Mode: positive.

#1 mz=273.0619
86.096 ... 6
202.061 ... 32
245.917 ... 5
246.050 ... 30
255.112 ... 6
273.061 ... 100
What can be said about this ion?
Tentative composition C12H9N4O4+. A better scan would help confirm this. Confidence 0.73. Observed at 2.4 min.
Candidates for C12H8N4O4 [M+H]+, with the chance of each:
  5-methyl-[1,3]benzodioxolo[5,6-g]pteridine-7,9-dione, Cn1c2nc(=O)[nH]c(=O)c-2nc2cc3c(cc21)OCO3: 10%
  something else: 90%
Peak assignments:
  273.061 C12H9N4O4+ precursor
  246.050 C11H8N3O4+ loss of HCN
  202.061 C10H8N3O2+ loss of C2HNO2

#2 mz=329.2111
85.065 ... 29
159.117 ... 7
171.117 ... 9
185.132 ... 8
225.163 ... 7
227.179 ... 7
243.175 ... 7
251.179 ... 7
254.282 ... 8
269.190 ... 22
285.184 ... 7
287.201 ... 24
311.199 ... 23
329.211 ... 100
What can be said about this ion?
Mass differences fit C2H2O to 287.201, C2H4O2 to 269.190. Low-mass fragments fit 171.117 C13H15+, 159.117 C12H15+, 85.065 C5H9O+. No confident formula. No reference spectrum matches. Observed at 2.6 min.

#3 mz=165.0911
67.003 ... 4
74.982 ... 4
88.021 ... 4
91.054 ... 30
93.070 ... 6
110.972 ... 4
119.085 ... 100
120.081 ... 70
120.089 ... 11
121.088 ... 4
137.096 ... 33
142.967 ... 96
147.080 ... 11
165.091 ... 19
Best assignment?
Mass differences fit H2O to 147.080, CO to 137.096, CH2O2 to 119.085. Low-mass fragments fit 120.081 C8H10N+, 119.085 C9H11+, 93.070 C7H9+, 91.054 C7H7+. No confident formula. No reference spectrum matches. Observed at 2.7 min.

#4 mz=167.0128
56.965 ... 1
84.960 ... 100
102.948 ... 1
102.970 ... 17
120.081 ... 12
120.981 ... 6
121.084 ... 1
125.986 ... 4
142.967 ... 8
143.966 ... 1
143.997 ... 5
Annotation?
Probably not a sample metabolite as such: calcium adduct ion, CaC5H7N2O2+. Confidence 0.86. Observed at 2.6 min.

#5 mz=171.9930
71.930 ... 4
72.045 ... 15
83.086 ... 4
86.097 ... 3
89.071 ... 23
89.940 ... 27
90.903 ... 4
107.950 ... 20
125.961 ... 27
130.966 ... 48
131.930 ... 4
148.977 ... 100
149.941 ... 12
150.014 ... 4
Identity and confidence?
Reads as inorganic or metal-containing ion. Confidence 0.80. Observed at 2.5 min.

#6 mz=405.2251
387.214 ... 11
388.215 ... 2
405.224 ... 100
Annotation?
Likely formula C21H34O6 ([M+Na]+, ion C21H34NaO6+). Confidence 0.98. Observed at 2.9 min.
Candidates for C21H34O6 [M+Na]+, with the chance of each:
  Sarcostin, CC(O)C1(O)CCC2(O)C3(O)CC=C4CC(O)CCC4(C)C3CC(O)C12C: 16%
  CC(O)C1(O)CCC2(O)C3CC=C4CC(O)CCC4(C)C3C(O)C2(O)C1C: 3%
  something else: 81%
Peak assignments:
  405.224 C21H34NaO6+ precursor
  387.214 C21H32NaO5+ loss of H2O

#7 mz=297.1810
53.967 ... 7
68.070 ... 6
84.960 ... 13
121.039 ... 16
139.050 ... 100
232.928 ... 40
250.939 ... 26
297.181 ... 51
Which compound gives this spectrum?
Likely formula C15H24N2O4 ([M+H]+, ion C15H25N2O4+). A better scan would help confirm this. Confidence 0.78. Observed at 2.8 min.
Candidates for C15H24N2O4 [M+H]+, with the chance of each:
  CCOC(=O)c1cnn(C)c1COC1CCCC(OC)C1: 10%
  something else: 90%
Peak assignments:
  297.181 C15H25N2O4+ precursor
  139.050 C6H7N2O2+
  121.039 C6H5N2O+

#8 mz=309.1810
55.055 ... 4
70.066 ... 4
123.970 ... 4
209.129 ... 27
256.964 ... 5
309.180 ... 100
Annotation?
Likely formula C16H24N2O4 ([M+H]+, ion C16H25N2O4+). Confidence 0.74. Observed at 2.3 min.
Peak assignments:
  309.180 C16H25N2O4+ precursor
  209.129 C11H17N2O2+
  70.066 C4H8N+
  55.055 C4H7+

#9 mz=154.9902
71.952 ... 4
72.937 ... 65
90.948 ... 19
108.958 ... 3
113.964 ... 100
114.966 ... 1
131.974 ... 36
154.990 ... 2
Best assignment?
Reads as inorganic or metal-containing ion. Confidence 0.80. Observed at 2.8 min.

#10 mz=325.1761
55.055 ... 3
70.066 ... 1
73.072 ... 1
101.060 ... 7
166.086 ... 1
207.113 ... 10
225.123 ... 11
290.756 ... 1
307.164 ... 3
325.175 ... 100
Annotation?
Tentative composition C16H25N2O5+. A better scan would help confirm this. Confidence 0.78. Observed at 2.4 min.
Peak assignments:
  325.175 C16H25N2O5+ precursor
  307.164 C16H23N2O4+ loss of H2O
  225.123 C11H17N2O3+
  207.113 C11H15N2O2+
  166.086 C9H12NO2+
  101.060 C5H9O2+
  70.066 C4H8N+
  55.055 C4H7+

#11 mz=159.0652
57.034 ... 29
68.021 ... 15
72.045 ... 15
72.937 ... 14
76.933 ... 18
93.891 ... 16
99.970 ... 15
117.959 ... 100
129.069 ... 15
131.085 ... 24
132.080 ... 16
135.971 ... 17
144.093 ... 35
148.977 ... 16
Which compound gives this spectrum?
Tentative composition C7H11O4+. A better scan would help confirm this. Observed at 3.0 min.

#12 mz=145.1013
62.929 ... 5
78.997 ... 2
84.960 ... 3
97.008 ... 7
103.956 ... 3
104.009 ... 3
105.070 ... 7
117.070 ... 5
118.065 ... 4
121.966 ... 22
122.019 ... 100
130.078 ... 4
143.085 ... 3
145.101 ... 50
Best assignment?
Ion formula C11H13+; adduct and structure open. May be an in-source fragment. Some main peaks are unassigned, so the spectrum may be mixed. Observed at 3.0 min.

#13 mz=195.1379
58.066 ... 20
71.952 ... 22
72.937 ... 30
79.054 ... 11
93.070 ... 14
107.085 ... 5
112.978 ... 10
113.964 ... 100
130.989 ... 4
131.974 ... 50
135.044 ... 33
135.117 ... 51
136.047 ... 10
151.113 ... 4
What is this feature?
Likely formula C12H18O2 ([M+H]+, ion C12H19O2+). Some main peaks are unassigned, so the spectrum may be mixed. Observed at 2.7 min.

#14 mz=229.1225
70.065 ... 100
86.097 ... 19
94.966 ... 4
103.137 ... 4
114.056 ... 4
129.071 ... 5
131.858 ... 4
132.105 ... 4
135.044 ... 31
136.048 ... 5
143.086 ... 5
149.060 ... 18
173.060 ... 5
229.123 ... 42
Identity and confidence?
Low-mass fragments fit 143.086 C11H11+, 86.097 C5H12N+, 70.065 C4H8N+. No confident formula. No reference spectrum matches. Observed at 3.0 min.

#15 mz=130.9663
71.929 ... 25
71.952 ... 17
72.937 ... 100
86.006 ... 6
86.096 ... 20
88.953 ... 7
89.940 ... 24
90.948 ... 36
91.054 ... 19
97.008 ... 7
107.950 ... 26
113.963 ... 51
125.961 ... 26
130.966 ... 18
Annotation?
Reads as inorganic or metal-containing ion. Confidence 0.80. Observed at 3.0 min.

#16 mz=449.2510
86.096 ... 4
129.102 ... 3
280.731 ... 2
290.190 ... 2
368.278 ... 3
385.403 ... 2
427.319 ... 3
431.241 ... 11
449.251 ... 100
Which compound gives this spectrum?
Mass differences fit H2O to 431.241. Low-mass fragments fit 129.102 C6H13N2O+, 86.096 C5H12N+. No confident formula. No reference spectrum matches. Observed at 2.7 min.

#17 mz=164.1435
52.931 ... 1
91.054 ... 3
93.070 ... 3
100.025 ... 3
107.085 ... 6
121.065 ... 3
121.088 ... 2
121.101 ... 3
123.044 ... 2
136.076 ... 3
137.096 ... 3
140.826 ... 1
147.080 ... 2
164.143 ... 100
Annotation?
Likely formula C11H17N ([M+H]+, ion C11H18N+). Observed at 2.9 min.

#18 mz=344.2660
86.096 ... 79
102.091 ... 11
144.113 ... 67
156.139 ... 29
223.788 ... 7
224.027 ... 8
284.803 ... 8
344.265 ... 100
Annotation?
Low-mass fragments fit 156.139 C9H18NO+, 144.113 C6H14N3O+, 102.091 C5H12NO+, 86.096 C5H12N+. Tentative formulas, best first: C16H34N5O3+ (76% of fragment height). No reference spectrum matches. Observed at 2.5 min.

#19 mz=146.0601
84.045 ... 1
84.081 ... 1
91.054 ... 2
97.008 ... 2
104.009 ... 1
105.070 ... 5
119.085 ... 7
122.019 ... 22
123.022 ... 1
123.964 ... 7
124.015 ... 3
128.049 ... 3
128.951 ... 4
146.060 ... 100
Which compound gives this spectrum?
Ion formula C9H8NO+; adduct and structure open. Observed at 2.6 min.

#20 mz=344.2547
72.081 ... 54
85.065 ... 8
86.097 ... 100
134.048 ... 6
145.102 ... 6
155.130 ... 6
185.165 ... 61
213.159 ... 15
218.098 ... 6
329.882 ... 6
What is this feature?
[M+H]+ of C17H33N3O4; a weak lead is Val-Leu-Ile, CCC(C)C(NC(=O)C(CC(C)C)NC(=O)C(N)C(C)C)C(=O)O or something close to it. Class: Polypeptides. Confidence 0.51. Observed at 2.9 min.
Candidates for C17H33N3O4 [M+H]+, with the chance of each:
  Val-Ile-Ile, CCC(C)C(NC(=O)C(NC(=O)C(N)C(C)C)C(C)CC)C(=O)O: 6%
  Val-Ile-Leu, CCC(C)C(NC(=O)C(N)C(C)C)C(=O)NC(CC(C)C)C(=O)O: 4%
  Val-Leu-Ile, CCC(C)C(NC(=O)C(CC(C)C)NC(=O)C(N)C(C)C)C(=O)O: 3%
  something else: 87%
Peak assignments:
  213.159 C11H21N2O2+
  185.165 C10H21N2O+
  145.102 C11H13+
  86.097 C5H12N+
  85.065 C5H9O+
  72.081 C4H10N+

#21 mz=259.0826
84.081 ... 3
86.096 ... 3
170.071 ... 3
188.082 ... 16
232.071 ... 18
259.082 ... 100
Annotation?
Likely formula C12H10N4O3 ([M+H]+, ion C12H11N4O3+). Class: Pteridines and derivatives. A better scan would help confirm this. Confidence 0.91. Observed at 2.3 min.
Candidates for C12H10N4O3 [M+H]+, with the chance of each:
  8-methoxy-7-methyl-1H-benzo[g]pteridine-2,4-dione, COc1cc2nc3[nH]c(=O)[nH]c(=O)c3nc2cc1C: 9%
  11-hydroxylumichrome, Cc1cc2nc3[nH]c(=O)[nH]c(=O)c3nc2cc1CO: 6%
  something else: 85%
Peak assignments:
  259.082 C12H11N4O3+ precursor
  232.071 C11H10N3O3+ loss of HCN
  188.082 C10H10N3O+ loss of C2HNO2
  170.071 C10H8N3+ loss of C2H3NO3

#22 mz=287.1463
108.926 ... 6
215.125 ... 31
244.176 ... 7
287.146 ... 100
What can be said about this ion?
Likely formula C12H24O6 ([M+Na]+, ion C12H24NaO6+). Confidence 0.80. Observed at 3.0 min.
Peak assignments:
  287.146 C12H24NaO6+ precursor
  215.125 C9H20NaO4+ loss of C3H4O2

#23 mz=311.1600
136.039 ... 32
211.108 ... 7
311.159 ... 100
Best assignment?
Likely formula C15H22N2O5 ([M+H]+, ion C15H23N2O5+). A better scan would help confirm this. Confidence 0.76. Observed at 2.3 min.
Peak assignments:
  311.159 C15H23N2O5+ precursor
  211.108 C10H15N2O3+
  136.039 C7H6NO2+

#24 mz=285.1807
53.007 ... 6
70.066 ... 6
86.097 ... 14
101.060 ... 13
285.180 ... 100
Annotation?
Tentative composition C14H25N2O4+. Confidence 0.56. Observed at 2.3 min.
Peak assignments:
  285.180 C14H25N2O4+ precursor
  101.060 C5H9O2+
  86.097 C5H12N+
  70.066 C4H8N+

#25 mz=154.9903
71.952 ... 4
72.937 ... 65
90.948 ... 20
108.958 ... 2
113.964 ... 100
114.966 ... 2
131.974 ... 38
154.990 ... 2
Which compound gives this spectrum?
Reads as inorganic or metal-containing ion. Confidence 0.80. Observed at 2.5 min.

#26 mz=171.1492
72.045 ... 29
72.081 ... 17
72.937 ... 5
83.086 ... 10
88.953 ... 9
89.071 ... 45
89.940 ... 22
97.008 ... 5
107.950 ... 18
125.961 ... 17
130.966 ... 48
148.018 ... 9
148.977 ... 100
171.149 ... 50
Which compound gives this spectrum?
Tentative composition C9H19N2O+. Some main peaks are unassigned, so the spectrum may be mixed. Observed at 2.6 min.

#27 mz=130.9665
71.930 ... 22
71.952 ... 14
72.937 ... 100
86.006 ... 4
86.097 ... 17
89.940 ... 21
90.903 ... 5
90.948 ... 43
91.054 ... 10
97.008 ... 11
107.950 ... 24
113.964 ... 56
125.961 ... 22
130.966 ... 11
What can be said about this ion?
Reads as inorganic or metal-containing ion. Confidence 0.80. Observed at 2.6 min.

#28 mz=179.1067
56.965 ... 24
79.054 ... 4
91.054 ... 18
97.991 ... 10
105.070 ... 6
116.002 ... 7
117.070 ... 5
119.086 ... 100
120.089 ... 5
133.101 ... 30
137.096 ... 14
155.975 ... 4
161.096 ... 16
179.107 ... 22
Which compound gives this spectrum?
Likely formula C11H14O2 ([M+H]+, ion C11H15O2+). Confidence 0.77. Observed at 2.7 min.
Peak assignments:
  179.107 C11H15O2+ precursor
  161.096 C11H13O+ loss of H2O
  137.096 C9H13O+ loss of C2H2O
  133.101 C10H13+ loss of CH2O2
  119.086 C9H11+ loss of C2H4O2
  117.070 C9H9+ loss of C2H6O2
  105.070 C8H9+ loss of C3H6O2
  91.054 C7H7+ loss of C4H8O2

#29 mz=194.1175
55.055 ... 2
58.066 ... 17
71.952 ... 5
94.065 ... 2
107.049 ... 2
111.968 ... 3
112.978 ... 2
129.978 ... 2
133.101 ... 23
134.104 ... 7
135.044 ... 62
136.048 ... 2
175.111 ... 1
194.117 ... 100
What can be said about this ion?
Tentatively (4-carboxyphenyl)methyl-trimethylazanium, C[N+](C)(C)Cc1ccc(C(=O)O)cc1 (C11H16NO2, [M]+). Confidence 0.55. Observed at 2.8 min.
Candidates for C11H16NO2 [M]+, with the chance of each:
  (4-carboxyphenyl)methyl-trimethylazanium, C[N+](C)(C)Cc1ccc(C(=O)O)cc1: 55%
  (3-carboxyphenyl)methyl-trimethylazanium, C[N+](C)(C)Cc1cccc(C(=O)O)c1: 6%
  something else: 39%
Peak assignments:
  194.117 C11H16NO2+ precursor
  135.044 C8H7O2+ loss of C3H9N
  133.101 C10H13+ loss of CH3NO2
  58.066 C3H8N+

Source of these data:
Source: Rattus
Mass spectrometer: Q Exactive
Preparation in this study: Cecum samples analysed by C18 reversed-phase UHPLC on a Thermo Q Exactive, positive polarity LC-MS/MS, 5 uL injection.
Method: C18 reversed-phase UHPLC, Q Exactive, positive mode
Material: cecum
Project: SEED - Rat Cecum
Keywords: SEED, CMI, rat, cecum
Accession: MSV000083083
